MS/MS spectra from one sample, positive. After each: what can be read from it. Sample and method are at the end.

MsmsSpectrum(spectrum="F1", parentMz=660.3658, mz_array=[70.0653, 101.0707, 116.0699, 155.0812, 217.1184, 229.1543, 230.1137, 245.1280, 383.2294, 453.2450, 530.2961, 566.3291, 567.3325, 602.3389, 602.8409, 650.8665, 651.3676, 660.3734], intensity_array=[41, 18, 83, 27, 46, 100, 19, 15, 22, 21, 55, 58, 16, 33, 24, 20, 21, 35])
Small ions: 116.0699 C5H10NO2+, 101.0707 C4H9N2O+, 70.0653 C4H8N+. Commonly read as 70.0653 (proline immonium), though other structures fit. No formula scored well. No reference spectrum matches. tR 5.4 min.

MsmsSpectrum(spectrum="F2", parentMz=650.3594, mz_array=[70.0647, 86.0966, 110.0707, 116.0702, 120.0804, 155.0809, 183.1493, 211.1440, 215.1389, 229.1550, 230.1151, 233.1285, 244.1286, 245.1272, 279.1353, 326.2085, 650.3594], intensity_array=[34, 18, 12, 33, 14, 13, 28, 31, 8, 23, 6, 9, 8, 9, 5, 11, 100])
Small ions: 120.0804 C8H10N+, 116.0702 C5H10NO2+, 110.0707 C5H8N3+, 86.0966 C5H12N+, 70.0647 C4H8N+. Commonly read as 120.0804 (phenylalanine immonium), 110.0707 (histidine immonium), 86.0966 (leucine or isoleucine immonium), though other structures fit. No formula scored well. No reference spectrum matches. tR 6.8 min.

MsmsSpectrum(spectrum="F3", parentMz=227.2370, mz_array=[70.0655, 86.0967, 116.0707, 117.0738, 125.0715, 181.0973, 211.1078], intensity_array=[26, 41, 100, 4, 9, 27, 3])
No formula scored well. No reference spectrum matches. tR 1.0 min.

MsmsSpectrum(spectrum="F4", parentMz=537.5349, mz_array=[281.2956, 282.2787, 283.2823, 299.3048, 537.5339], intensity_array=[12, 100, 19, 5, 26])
[M+H]+ of C34H68N2O2; a weak lead is N-[2-(hexadecanoylamino)ethyl]hexadecanamide, CCCCCCCCCCCCCCCC(=O)NCCNC(=O)CCCCCCCCCCCCCCC or something close to it. Class: Fatty Acyls. Confidence 0.68. tR 22.5 min.
Structure candidates for C34H68N2O2 [M+H]+, most likely first: N-[2-(hexadecanoylamino)ethyl]hexadecanamide, CCCCCCCCCCCCCCCC(=O)NCCNC(=O)CCCCCCCCCCCCCCC 0.68; something else 0.32
Fragment ions: 281.2956 = C18H37N2+; 282.2787 = C18H36NO+; 299.3048 = C18H39N2O+; 537.5339 = C34H69N2O2+ precursor

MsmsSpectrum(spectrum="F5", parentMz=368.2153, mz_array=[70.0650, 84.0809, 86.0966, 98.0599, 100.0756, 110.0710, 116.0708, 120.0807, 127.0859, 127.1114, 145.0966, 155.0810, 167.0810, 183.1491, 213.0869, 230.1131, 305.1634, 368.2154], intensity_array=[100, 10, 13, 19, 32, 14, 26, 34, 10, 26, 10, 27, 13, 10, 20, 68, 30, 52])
Small ions: 145.0966 C6H13N2O2+, 120.0807 C8H10N+, 116.0708 C5H10NO2+, 110.0710 C5H8N3+, 100.0756 C5H10NO+, 86.0966 C5H12N+, 84.0809 C5H10N+, 70.0650 C4H8N+. Commonly read as 120.0807 (phenylalanine immonium), 70.0650 (proline immonium), though other structures fit. No formula scored well. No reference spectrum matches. tR 4.7 min.

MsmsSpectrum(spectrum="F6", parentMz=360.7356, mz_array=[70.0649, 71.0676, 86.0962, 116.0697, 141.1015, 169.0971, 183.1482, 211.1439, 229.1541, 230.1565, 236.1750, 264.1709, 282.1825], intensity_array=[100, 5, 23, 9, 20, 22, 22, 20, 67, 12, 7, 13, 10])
Small ions: 116.0697 C5H10NO2+, 86.0962 C5H12N+, 70.0649 C4H8N+. Commonly read as 86.0962 (leucine or isoleucine immonium), 70.0649 (proline immonium), though other structures fit. No formula scored well. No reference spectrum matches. tR 6.7 min.

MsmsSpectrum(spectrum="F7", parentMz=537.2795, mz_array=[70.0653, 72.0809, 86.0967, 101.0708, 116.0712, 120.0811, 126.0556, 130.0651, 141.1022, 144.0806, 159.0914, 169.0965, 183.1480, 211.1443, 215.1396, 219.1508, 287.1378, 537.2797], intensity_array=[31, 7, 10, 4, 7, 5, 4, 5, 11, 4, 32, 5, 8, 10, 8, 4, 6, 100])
Small ions: 159.0914 C10H11N2+, 144.0806 C10H10N+, 141.1022 C7H13N2O+, 130.0651 C9H8N+, 126.0556 C6H8NO2+, 120.0811 C8H10N+, 116.0712 C5H10NO2+, 101.0708 C4H9N2O+, 86.0967 C5H12N+, 72.0809 C4H10N+, 70.0653 C4H8N+. Commonly read as 159.0914 (tryptophan immonium), 130.0651 (indole methylene), 120.0811 (phenylalanine immonium), though other structures fit. Ranked ion formulas (unconfirmed): C27H41N2O9+ (score 0.48, explains 96%). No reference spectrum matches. tR 4.7 min.

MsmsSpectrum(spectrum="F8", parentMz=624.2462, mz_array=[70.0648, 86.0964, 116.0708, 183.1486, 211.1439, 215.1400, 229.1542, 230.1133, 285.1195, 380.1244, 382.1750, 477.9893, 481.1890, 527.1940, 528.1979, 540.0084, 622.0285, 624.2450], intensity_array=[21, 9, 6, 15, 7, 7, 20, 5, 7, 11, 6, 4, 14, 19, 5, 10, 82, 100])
Ion C29H39N5NaO7S+, likely [M+Na]+ of C29H39N5O7S; structure open. Confidence 0.96. tR 6.3 min.
Fragment ions: 70.0648 = C4H8N+; 86.0964 = C5H12N+; 116.0708 = C5H10NO2+; 211.1439 = C11H19N2O2+; 215.1400 = C13H20NaO+; 230.1133 = C9H16N3O4+; 624.2450 = C29H39N5NaO7S+ precursor

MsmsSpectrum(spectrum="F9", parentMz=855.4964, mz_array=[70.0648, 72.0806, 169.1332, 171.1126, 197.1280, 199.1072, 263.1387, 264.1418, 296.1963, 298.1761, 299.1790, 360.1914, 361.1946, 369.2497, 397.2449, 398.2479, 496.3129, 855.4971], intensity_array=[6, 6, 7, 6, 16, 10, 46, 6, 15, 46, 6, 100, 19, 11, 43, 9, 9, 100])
[M+H]+ of C43H66N8O10; a weak lead is CC(C)C(NC(=O)C(NC(=O)C1CCCN1C(=O)C(N)C(C)O)C(C)C)C(=O)NC(C(=O)N1CCCC1C(=O)N1CCCC1C(=O)NC(Cc1ccccc1)C(=O)O)C(C)C or something close to it. Class: Polypeptides. Confidence 0.52. tR 6.2 min.
Structure candidates for C43H66N8O10 [M+H]+, most likely first: CC(C)C(NC(=O)C(NC(=O)C1CCCN1C(=O)C(N)C(C)O)C(C)C)C(=O)NC(C(=O)N1CCCC1C(=O)N1CCCC1C(=O)NC(Cc1ccccc1)C(=O)O)C(C)C 0.31; something else 0.69
Fragment ions: 70.0648 = C4H8N+; 72.0806 = C4H10N+; 169.1332 = C9H17N2O+; 171.1126 = C8H15N2O2+; 197.1280 = C10H17N2O2+; 199.1072 = C9H15N2O3+; 263.1387 = C14H19N2O3+; 296.1963 = C15H26N3O3+; 855.4971 = C43H67N8O10+ precursor

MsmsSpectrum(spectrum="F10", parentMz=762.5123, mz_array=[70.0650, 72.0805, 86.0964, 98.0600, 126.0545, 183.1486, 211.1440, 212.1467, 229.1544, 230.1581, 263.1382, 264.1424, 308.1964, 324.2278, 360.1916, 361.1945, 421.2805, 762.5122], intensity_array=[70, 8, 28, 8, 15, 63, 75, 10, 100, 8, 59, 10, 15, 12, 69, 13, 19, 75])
Small ions: 98.0600 C5H8NO+, 86.0964 C5H12N+, 72.0805 C4H10N+, 70.0650 C4H8N+. Commonly read as 86.0964 (leucine or isoleucine immonium), 70.0650 (proline immonium), though other structures fit. No formula scored well. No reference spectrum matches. tR 7.5 min.

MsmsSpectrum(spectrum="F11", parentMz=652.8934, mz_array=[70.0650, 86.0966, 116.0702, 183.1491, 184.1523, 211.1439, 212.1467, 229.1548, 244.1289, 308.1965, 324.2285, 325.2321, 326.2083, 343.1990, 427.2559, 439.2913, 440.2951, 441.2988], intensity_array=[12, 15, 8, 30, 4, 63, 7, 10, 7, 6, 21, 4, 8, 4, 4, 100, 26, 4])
Small ions: 116.0702 C5H10NO2+, 86.0966 C5H12N+, 70.0650 C4H8N+. Commonly read as 86.0966 (leucine or isoleucine immonium), though other structures fit. No formula scored well. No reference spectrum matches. tR 4.7 min.

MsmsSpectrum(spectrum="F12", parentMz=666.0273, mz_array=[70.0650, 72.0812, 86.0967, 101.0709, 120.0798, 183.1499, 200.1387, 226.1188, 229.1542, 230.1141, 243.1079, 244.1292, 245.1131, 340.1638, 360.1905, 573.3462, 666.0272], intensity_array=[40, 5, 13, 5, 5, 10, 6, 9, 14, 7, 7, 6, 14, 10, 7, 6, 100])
Small ions: 120.0798 C8H10N+, 101.0709 C4H9N2O+, 86.0967 C5H12N+, 72.0812 C4H10N+, 70.0650 C4H8N+. Commonly read as 86.0967 (leucine or isoleucine immonium), 70.0650 (proline immonium), though other structures fit. No formula scored well. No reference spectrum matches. tR 7.4 min.

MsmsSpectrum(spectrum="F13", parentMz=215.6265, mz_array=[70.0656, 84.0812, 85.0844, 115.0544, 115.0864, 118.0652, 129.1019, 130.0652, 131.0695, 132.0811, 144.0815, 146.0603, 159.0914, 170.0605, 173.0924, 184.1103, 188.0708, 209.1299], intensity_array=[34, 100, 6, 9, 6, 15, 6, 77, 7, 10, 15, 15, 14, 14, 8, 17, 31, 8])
No formula scored well. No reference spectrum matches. tR 1.1 min.

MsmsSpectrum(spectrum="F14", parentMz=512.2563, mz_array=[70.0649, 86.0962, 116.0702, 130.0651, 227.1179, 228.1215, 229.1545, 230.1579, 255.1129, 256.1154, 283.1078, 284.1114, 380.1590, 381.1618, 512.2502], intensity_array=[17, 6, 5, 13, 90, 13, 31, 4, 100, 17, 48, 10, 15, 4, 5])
Ion C27H35N4O6+, likely [M+H]+ of C27H34N4O6; structure open. The selected precursor is its M+1 isotope peak. Confidence 0.84. tR 6.9 min.

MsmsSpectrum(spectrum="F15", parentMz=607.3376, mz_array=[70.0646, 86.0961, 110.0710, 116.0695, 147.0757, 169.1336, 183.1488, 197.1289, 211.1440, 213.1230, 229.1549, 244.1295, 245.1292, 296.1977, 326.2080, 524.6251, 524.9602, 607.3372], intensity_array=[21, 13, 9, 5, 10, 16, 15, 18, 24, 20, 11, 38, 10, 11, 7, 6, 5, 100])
Small ions: 169.1336 C9H17N2O+, 147.0757 C5H11N2O3+, 116.0695 C5H10NO2+, 110.0710 C5H8N3+, 86.0961 C5H12N+, 70.0646 C4H8N+. Commonly read as 110.0710 (histidine immonium), 86.0961 (leucine or isoleucine immonium), 70.0646 (proline immonium), though other structures fit. No formula scored well. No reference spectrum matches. tR 4.3 min.

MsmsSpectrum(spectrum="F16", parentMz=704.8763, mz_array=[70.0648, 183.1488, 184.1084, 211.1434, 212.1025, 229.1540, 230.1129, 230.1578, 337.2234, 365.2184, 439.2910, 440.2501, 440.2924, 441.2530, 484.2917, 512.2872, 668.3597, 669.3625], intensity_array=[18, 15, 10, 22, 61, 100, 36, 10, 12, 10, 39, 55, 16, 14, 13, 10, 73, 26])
Small ions: 70.0648 C4H8N+. Commonly read as 70.0648 (proline immonium), though other structures fit. No formula scored well. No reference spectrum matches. tR 4.9 min.

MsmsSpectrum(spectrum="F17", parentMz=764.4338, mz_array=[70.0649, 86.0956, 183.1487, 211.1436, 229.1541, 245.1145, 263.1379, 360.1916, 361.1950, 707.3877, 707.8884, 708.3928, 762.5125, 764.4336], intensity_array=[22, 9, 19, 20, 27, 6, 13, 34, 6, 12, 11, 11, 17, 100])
Small ions: 86.0956 C5H12N+, 70.0649 C4H8N+. Commonly read as 86.0956 (leucine or isoleucine immonium), 70.0649 (proline immonium), though other structures fit. No formula scored well. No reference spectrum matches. tR 7.7 min.

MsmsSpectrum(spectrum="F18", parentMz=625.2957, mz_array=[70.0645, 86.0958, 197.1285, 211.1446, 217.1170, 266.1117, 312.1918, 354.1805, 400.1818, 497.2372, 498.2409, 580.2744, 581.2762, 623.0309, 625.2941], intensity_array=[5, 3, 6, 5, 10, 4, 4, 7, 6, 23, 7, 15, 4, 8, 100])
Best ion formula, uncertain: C29H42N6NaO8+. Another ion of the same compound would help confirm this. Confidence 0.67. tR 3.0 min.
Fragment ions: 70.0645 = C4H8N+; 86.0958 = C5H12N+; 197.1285 = C10H17N2O2+; 580.2744 = C28H39N5NaO7+ loss of CH3NO; 625.2941 = C29H42N6NaO8+ precursor

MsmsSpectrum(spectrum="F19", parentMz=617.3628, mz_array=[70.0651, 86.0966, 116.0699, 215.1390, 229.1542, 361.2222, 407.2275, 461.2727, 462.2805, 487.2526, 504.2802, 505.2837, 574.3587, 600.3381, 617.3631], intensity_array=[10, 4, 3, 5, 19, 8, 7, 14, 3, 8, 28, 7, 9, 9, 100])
Ion C29H50N6NaO7+, likely [M+Na]+ of C29H50N6O7; structure open. Another ion of the same compound would help confirm this. Confidence 0.85. tR 7.5 min.
Fragment ions: 70.0651 = C4H8N+; 86.0966 = C5H12N+; 116.0699 = C5H10NO2+; 462.2805 = C24H41NNaO6+; 487.2526 = C23H36N4NaO6+; 574.3587 = C28H49N5NaO6+ loss of HNCO; 600.3381 = C29H47N5NaO7+ loss of NH3; 617.3631 = C29H50N6NaO7+ precursor

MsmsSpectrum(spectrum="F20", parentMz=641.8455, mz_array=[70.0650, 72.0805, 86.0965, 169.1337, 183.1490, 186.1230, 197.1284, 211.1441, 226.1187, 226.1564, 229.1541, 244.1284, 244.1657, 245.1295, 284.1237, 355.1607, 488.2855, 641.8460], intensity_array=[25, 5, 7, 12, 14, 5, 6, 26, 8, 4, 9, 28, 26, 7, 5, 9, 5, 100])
Small ions: 169.1337 C9H17N2O+, 86.0965 C5H12N+, 72.0805 C4H10N+, 70.0650 C4H8N+. Commonly read as 86.0965 (leucine or isoleucine immonium), 70.0650 (proline immonium), though other structures fit. No formula scored well. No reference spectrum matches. tR 5.5 min.

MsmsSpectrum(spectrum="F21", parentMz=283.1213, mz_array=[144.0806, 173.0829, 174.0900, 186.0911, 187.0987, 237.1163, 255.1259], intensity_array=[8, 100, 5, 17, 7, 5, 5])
Ranked ion formulas (unconfirmed): C12H19N4O2S+ (score 0.81, explains 100%). Top candidate: [M+H]+ of C12H18N4O2S. Under C12H19N4O2S+: main product ions: 255.1259 C11H19N4OS+, 237.1163 C11H17N4S+, 144.0806 C10H10N+. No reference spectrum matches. tR 11.6 min.

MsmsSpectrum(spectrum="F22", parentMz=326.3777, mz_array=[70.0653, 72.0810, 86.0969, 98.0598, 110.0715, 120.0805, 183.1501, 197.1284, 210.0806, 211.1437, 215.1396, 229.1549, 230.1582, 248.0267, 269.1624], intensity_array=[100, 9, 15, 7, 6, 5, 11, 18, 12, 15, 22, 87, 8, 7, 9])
Small ions: 120.0805 C8H10N+, 86.0969 C5H12N+, 72.0810 C4H10N+, 70.0653 C4H8N+. Commonly read as 70.0653 (proline immonium), though other structures fit. No formula scored well. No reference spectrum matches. tR 1.0 min.

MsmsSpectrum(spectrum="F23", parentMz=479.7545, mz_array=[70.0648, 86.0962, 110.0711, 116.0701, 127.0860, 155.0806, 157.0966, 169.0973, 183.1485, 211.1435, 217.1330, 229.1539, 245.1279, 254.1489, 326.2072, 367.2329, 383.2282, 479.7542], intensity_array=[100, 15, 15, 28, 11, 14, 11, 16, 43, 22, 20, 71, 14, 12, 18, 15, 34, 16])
Small ions: 116.0701 C5H10NO2+, 86.0962 C5H12N+, 70.0648 C4H8N+. Commonly read as 70.0648 (proline immonium), though other structures fit. No formula scored well. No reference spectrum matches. tR 6.4 min.

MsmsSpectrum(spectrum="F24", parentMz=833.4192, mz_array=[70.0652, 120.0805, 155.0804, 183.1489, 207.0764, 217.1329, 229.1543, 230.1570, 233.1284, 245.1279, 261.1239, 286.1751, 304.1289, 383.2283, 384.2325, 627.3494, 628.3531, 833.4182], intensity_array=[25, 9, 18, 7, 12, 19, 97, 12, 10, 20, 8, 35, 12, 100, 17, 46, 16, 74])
Small ions: 120.0805 C8H10N+, 70.0652 C4H8N+. Commonly read as 70.0652 (proline immonium), though other structures fit. No formula scored well. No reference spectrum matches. tR 6.9 min.

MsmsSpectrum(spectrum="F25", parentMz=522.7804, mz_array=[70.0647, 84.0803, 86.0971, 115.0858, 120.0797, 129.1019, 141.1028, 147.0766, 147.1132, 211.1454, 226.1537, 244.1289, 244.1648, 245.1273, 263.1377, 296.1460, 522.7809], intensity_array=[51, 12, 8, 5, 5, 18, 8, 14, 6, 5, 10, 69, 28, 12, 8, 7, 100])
Small ions: 141.1028 C7H13N2O+, 120.0797 C8H10N+, 115.0858 C5H11N2O+, 86.0971 C5H12N+, 84.0803 C5H10N+, 70.0647 C4H8N+. Commonly read as 84.0803 (lysine or pipecolate immonium), 70.0647 (proline immonium), though other structures fit. No formula scored well. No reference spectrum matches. tR 3.8 min.

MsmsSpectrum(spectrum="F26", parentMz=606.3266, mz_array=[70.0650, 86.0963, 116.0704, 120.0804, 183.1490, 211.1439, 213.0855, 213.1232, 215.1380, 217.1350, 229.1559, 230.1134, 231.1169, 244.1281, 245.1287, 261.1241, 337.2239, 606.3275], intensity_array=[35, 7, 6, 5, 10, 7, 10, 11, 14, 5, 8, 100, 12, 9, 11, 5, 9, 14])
Small ions: 116.0704 C5H10NO2+, 86.0963 C5H12N+, 70.0650 C4H8N+. Commonly read as 70.0650 (proline immonium), though other structures fit. No formula scored well. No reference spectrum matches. tR 6.6 min.

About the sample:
Species: Burkholderia
MS platform: impact
Preparation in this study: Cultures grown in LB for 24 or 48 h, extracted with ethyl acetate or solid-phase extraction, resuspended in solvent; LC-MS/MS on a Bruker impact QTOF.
Sample: medium: LB; strain: Burkholderia ambifaria H14274; treatment: untreated control; extract: solid-phase extraction
Data set: Burkholderia trimethoprim LB
